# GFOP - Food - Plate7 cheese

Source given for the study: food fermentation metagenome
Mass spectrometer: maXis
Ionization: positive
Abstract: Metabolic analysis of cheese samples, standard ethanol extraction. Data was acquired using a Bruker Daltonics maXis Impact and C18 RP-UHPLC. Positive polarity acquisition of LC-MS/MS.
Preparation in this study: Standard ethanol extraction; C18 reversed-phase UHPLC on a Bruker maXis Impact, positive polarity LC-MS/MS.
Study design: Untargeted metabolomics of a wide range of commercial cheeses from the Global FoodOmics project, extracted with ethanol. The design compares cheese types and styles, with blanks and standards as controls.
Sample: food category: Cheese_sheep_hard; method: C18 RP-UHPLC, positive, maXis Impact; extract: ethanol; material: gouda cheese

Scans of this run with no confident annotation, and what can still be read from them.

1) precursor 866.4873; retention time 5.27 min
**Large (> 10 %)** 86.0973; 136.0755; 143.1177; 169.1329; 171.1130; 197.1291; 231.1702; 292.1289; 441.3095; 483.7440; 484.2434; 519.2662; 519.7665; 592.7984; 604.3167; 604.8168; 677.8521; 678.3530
Small ions: 171.1130 C8H15N2O2+, 169.1329 C9H17N2O+, 143.1177 C7H15N2O+, 136.0755 C8H10NO+. Possible markers: 136.0755 (tyrosine immonium).

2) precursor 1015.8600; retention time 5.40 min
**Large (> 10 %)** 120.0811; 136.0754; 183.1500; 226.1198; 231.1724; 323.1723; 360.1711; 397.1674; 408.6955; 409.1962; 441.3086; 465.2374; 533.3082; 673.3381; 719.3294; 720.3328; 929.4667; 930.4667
Small ions: 136.0754 C8H10NO+, 120.0811 C8H10N+. Possible markers: 136.0754 (tyrosine immonium), 120.0811 (phenylalanine immonium).

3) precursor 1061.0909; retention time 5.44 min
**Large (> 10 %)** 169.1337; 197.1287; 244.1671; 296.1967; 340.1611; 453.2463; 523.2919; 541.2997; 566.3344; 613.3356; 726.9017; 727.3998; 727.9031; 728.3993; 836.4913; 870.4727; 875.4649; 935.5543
Small ions: 169.1337 C9H17N2O+.
